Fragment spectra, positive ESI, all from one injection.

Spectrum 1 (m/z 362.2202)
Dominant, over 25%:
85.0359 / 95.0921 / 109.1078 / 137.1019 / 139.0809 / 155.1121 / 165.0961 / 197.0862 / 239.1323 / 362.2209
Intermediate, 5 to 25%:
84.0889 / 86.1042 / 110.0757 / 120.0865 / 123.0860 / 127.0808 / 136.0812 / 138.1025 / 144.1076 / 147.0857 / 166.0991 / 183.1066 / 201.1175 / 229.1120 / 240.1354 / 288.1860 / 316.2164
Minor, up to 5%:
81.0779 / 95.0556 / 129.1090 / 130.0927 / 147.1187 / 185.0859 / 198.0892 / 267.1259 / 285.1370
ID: Best ion formula, uncertain: C17H32NO7+. Much of the strong signal is not assigned to this ion. tR 3.0 min.

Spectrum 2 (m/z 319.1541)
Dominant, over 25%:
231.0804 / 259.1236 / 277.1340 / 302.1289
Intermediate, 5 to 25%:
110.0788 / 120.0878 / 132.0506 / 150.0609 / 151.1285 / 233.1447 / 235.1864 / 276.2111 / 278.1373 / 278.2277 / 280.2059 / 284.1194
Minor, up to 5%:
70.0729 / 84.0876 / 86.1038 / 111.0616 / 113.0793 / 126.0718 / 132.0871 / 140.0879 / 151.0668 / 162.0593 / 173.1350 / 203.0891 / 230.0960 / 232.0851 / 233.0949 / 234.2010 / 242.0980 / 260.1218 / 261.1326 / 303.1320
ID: Best ion formula, uncertain: C14H19N6O3+. A better scan would help confirm this. Much of the strong signal is not assigned to this ion. tR 2.8 min.

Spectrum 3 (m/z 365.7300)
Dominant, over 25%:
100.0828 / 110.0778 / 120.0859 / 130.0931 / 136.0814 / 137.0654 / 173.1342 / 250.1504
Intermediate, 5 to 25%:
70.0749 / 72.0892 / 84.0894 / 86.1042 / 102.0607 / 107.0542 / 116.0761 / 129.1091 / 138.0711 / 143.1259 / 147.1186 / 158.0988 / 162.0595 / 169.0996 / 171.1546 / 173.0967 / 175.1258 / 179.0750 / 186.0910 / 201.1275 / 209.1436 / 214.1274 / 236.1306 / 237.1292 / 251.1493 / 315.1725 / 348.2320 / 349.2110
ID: Low-mass fragments fit 147.1186 C11H15+. tR 2.8 min.

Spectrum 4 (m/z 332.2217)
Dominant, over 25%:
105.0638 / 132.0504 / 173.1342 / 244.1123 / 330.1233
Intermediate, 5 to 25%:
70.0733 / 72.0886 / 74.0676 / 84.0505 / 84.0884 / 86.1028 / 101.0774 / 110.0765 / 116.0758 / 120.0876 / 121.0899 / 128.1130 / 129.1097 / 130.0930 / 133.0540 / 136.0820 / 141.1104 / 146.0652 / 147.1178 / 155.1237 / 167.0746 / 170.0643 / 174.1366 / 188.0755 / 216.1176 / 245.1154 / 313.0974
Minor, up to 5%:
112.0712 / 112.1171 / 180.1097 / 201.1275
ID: Best ion formula, uncertain: C15H30N3O5+. A better scan would help confirm this. Much of the strong signal is not assigned to this ion. tR 2.9 min.

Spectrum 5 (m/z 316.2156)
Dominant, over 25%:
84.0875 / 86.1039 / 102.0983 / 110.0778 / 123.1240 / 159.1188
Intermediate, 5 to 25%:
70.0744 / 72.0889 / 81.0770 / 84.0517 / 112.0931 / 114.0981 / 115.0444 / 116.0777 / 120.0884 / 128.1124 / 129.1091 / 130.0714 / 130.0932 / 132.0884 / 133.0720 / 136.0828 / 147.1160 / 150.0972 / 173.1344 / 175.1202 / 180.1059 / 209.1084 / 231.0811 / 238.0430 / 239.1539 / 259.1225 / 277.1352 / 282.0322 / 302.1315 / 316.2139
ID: Best ion formula, uncertain: C16H30NO5+. A better scan would help confirm this. Much of the strong signal is not assigned to this ion. tR 2.9 min.

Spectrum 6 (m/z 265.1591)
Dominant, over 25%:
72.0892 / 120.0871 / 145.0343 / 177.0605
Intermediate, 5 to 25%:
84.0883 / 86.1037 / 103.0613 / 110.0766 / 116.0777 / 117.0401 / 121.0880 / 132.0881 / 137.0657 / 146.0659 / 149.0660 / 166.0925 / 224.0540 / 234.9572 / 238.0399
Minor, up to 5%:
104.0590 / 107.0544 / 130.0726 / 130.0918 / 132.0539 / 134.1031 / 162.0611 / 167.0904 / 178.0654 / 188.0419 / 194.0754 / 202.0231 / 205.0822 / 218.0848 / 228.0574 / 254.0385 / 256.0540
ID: C14H21N2O3+; most likely C14H20N2O3 as [M+H]+. No structure assigned. Much of the strong signal is not assigned to this ion. tR 2.8 min.

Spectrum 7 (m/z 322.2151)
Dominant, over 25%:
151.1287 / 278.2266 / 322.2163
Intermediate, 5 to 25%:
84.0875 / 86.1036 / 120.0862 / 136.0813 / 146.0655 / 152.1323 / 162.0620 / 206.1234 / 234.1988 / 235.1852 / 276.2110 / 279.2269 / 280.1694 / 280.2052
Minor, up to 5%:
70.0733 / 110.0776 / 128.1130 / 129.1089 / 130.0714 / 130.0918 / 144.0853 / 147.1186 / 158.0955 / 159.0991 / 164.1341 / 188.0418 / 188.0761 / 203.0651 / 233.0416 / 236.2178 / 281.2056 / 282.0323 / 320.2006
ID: Losses from the precursor: C2H2O to 280.2052, C3H6 to 280.1694, CO2 to 278.2266, CH2O2 to 276.2110. Low-mass fragments fit 147.1186 C11H15+. tR 2.8 min.

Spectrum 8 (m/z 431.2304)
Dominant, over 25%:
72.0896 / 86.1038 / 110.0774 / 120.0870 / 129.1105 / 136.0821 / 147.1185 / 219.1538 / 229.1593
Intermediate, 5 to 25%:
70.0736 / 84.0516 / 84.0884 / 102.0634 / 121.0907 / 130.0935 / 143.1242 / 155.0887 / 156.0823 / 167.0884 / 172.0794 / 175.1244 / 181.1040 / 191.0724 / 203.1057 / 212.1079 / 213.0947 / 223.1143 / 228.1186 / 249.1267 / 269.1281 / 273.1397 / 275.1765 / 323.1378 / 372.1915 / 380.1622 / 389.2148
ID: Low-mass fragments fit 156.0823 C11H10N+, 147.1185 C11H15+. tR 2.8 min.

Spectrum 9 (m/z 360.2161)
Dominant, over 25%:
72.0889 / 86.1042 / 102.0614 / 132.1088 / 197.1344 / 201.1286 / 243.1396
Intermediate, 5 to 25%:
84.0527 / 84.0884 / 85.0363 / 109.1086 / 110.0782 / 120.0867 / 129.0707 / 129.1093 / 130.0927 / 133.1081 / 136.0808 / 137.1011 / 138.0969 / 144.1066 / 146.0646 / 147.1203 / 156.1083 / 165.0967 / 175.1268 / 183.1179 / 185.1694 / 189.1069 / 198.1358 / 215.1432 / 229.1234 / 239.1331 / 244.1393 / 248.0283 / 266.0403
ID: C16H30N3O6+; most likely C16H29N3O6 as [M+H]+. No structure assigned. tR 3.1 min.

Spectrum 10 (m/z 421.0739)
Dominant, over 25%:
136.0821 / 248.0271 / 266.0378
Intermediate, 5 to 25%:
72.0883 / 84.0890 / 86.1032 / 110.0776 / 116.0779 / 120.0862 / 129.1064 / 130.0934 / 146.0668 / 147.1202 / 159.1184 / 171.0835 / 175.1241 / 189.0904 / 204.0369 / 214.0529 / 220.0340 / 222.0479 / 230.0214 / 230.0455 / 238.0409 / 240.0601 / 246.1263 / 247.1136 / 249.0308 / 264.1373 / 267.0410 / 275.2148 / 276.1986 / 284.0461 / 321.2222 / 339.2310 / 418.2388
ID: Low-mass fragments fit 159.1184 C12H15+. tR 3.1 min.

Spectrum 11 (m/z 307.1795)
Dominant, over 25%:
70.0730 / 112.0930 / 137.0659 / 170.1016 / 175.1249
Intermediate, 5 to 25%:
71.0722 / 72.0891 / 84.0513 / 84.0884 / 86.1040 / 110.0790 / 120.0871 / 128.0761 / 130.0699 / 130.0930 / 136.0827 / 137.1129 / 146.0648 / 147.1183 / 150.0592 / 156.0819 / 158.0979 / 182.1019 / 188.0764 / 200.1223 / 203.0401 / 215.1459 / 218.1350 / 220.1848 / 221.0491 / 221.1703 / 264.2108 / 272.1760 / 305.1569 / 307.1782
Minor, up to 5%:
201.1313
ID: Low-mass fragments fit 158.0979 C11H12N+, 156.0819 C11H10N+, 147.1183 C11H15+. tR 2.9 min.

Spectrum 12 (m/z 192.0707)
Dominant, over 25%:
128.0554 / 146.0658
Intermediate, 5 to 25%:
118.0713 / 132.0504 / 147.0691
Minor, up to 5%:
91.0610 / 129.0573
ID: Losses from the precursor: CH2O2 to 146.0658, C2H4O2 to 132.0504, CH2O2 + H2O to 128.0554. tR 3.0 min.

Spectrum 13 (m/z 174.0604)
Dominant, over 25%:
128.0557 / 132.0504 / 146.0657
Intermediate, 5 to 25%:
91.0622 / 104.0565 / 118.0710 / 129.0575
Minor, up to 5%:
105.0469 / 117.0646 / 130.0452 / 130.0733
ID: Best ion formula, uncertain: C7H12NO2S+. This ion alone may not settle the call. tR 3.1 min.

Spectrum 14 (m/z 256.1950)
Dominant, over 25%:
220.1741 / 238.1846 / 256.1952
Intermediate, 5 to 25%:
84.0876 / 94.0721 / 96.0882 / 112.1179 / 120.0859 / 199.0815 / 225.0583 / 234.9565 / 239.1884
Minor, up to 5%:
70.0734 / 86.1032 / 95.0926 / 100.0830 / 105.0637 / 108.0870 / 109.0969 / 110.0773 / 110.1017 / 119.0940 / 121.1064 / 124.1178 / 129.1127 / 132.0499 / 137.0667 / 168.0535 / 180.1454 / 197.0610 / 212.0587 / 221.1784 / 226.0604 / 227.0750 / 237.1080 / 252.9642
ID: Losses from the precursor: H2O to 238.1846, 2 H2O to 220.1741. tR 3.0 min.

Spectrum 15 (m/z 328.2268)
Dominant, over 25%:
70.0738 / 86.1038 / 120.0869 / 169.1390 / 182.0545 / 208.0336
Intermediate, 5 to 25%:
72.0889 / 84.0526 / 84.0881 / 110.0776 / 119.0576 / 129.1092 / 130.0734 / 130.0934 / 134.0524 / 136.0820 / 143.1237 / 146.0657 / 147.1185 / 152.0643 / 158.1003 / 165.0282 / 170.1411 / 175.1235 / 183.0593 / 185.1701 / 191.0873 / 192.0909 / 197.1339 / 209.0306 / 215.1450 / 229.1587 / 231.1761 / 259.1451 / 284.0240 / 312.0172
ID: Best ion formula, uncertain: C16H30N3O4+. A better scan would help confirm this. Much of the strong signal is not assigned to this ion. tR 3.1 min.

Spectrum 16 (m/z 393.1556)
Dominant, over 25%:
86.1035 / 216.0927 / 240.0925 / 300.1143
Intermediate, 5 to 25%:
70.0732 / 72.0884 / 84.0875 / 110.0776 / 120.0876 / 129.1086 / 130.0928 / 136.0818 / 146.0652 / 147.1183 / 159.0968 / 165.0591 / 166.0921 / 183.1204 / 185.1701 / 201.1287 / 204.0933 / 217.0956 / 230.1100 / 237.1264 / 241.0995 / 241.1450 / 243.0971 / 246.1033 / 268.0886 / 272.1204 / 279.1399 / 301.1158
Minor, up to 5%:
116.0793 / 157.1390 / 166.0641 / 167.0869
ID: Best ion formula, uncertain: C16H21N6O6+. A better scan would help confirm this. tR 3.1 min.

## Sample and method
Species: Mus musculus
Mass spectrometer: impact
Latitude and longitude as deposited: 32.84 N, 117.26 W
Extract: 50% methanol
Treatment: Trypanosoma cruzi infection (CL+Luc)
Material: feces
Infection phase: post
Time: day 10 post-infection
Health: Chagas disease (infected)
Method: LC-MS C18 positive ESI, maXis Impact
